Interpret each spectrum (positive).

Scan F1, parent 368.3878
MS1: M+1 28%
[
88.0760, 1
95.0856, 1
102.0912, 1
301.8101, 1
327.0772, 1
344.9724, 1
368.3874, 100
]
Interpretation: Ion formula probably C24H50NO+. This scan alone may not settle the call. Observed at 14.3 min. CE 25.

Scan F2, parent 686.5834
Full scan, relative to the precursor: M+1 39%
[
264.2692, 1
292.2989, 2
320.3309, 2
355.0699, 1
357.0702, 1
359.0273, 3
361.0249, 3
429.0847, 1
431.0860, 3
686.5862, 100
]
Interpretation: Ion formula C42H81KNO3+; adduct and structure open. This ion alone may not settle the call. Observed at 14.4 min. CE 25.

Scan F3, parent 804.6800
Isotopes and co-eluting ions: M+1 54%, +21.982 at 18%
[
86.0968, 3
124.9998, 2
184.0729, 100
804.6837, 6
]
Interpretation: Likely formula C46H94NO7P ([M+H]+, ion C46H95NO7P+). Class: Glycerophospholipids. Observed at 14.5 min. CE 25.
Fragment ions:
- m/z 804.6837 precursor
- m/z 184.0729 C5H15NO4P+

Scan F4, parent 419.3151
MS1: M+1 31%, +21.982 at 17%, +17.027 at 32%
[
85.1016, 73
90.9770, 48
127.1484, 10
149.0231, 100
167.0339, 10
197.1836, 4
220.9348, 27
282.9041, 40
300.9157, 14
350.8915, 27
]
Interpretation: [M+H]+ of C26H42O4; a weak lead is Diisononyl phthalate, CC(C)CCCCCCOC(=O)c1ccccc1C(=O)OCCCCCCC(C)C or something close to it. Class: Benzene and substituted derivatives. Observed at 14.5 min. CE 25.
Fragment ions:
- m/z 167.0339 C8H7O4+
- m/z 149.0231 C8H5O3+
- m/z 127.1484 C9H19+
- m/z 85.1016 C6H13+
Candidates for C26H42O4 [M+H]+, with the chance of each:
- 0.60 Diisononyl phthalate, CC(C)CCCCCCOC(=O)c1ccccc1C(=O)OCCCCCCC(C)C
- 0.04 Bis(3,5,5-trimethylhexyl) phthalate, CC(CCOC(=O)c1ccccc1C(=O)OCCC(C)CC(C)(C)C)CC(C)(C)C
- 0.36 none of these

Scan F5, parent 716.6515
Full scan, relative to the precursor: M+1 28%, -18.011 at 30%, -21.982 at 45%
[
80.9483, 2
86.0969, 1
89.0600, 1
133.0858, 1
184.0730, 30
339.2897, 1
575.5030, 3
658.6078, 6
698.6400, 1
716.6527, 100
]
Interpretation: Tentative formulas, best first: C44H87NNaO4+ (score 0.19, explains 65%). Observed at 14.6 min. CE 25.

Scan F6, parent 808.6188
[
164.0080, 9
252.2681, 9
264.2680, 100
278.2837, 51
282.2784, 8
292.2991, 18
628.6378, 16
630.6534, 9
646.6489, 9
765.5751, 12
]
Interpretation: Probably PE O-40:2, C45H88NO7P, as [M+Na]+. This ion alone may not settle the call. The spectrum may be mixed. Observed at 14.6 min. CE 25.
Fragment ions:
- m/z 765.5751 C43H83NaO7P+ (C2H5N lost)
- m/z 292.2991 C20H38N+
- m/z 282.2784 C18H36NO+
- m/z 278.2837 C19H36N+
- m/z 264.2680 C18H34N+
- m/z 252.2681 C17H34N+
- m/z 164.0080 C2H8NNaO4P+

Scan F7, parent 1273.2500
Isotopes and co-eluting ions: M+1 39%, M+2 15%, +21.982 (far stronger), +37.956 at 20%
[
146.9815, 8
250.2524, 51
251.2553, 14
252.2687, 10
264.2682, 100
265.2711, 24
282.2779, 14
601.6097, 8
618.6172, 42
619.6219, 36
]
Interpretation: Ion formula probably C82H163N2O6+. What was isolated is the M+1 isotope of that ion. Observed at 14.7 min. CE 25.

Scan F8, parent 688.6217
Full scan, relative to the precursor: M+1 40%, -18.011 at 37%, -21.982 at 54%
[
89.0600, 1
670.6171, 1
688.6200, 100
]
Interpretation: Ion formula probably C42H83NNaO4+. This scan alone may not settle the call. Observed at 14.7 min. CE 25.

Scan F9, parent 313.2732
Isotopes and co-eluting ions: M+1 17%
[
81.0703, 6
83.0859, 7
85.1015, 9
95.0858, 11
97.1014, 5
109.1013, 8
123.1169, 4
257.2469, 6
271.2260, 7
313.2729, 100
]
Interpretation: Probably MG 16:0, C19H38O4, as [M+H-H2O]+. Observed at 14.8 min. CE 25.
Fragment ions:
- m/z 313.2729 precursor
- m/z 271.2260 C16H31O3+ (C3H6 lost)
- m/z 257.2469 C16H33O2+ (C3H4O lost)
- m/z 123.1169 C9H15+ (C10H22O3 lost)
- m/z 109.1013 C8H13+
- m/z 97.1014 C7H13+
- m/z 95.0858 C7H11+
- m/z 85.1015 C6H13+
- m/z 83.0859 C6H11+
- m/z 81.0703 C6H9+

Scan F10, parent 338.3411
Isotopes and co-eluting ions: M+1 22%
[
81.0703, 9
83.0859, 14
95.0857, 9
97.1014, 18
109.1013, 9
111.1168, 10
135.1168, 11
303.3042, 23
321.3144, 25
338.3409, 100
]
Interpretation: Ion formula C22H44NO+; adduct and structure open. Class: Fatty Acyls. May be an in-source fragment. Observed at 15.0 min. CE 25.
Fragment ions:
- m/z 338.3409 precursor
- m/z 303.3042 C22H39+ (H2O + NH3 lost)
- m/z 135.1168 C10H15+
- m/z 111.1168 C8H15+
- m/z 109.1013 C8H13+
- m/z 97.1014 C7H13+
- m/z 95.0857 C7H11+
- m/z 83.0859 C6H11+
- m/z 81.0703 C6H9+

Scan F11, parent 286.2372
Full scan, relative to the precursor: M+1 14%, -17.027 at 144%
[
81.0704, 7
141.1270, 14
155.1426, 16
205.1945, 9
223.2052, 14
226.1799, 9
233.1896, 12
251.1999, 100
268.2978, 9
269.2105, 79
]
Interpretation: Likely formula C16H28O3 ([M+NH4]+, ion C16H32NO3+). Observed at 15.0 min. CE 25.
Fragment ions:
- m/z 269.2105 C16H29O3+ (NH3 lost)
- m/z 251.1999 C16H27O2+ (H2O + NH3 lost)
- m/z 233.1896 C16H25O+ (2 H2O + NH3 lost)
- m/z 226.1799 C13H24NO2+ (C3H8O lost)
- m/z 223.2052 C15H27O+ (CH5NO2 lost)
- m/z 205.1945 C15H25+ (CH7NO3 lost)
- m/z 155.1426 C10H19O+ (C6H13NO2 lost)
- m/z 141.1270 C9H17O+ (C7H15NO2 lost)
- m/z 81.0704 C6H9+

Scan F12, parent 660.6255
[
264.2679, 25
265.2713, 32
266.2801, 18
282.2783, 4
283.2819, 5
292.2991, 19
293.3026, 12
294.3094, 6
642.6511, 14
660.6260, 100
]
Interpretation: Ion formula C41H83NNaO3+; adduct and structure open. This ion alone may not settle the call. The spectrum may be mixed. Observed at 15.0 min. CE 25.

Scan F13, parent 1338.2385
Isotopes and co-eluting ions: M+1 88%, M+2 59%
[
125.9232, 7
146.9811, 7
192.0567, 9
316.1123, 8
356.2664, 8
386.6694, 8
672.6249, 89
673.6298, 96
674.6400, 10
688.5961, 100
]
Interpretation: Ion formula probably C84H166KN2O6+. This ion alone may not settle the call. Much of the strong signal is not assigned to this ion. Observed at 15.2 min. CE 25.

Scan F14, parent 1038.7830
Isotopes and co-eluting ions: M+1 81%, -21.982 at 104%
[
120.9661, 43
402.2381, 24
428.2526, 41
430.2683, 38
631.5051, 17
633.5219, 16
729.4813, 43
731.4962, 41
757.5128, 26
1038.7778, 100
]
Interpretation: Unassigned. Observed at 15.2 min. CE 25.

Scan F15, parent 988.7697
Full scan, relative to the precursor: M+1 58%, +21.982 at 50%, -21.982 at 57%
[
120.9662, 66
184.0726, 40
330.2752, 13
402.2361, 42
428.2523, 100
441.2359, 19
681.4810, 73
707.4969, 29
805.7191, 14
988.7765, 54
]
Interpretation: Not annotated. Observed at 15.3 min. CE 25.

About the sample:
Source: Homo sapiens
Instrument: ABI Sciex 6600 TripleTOF
This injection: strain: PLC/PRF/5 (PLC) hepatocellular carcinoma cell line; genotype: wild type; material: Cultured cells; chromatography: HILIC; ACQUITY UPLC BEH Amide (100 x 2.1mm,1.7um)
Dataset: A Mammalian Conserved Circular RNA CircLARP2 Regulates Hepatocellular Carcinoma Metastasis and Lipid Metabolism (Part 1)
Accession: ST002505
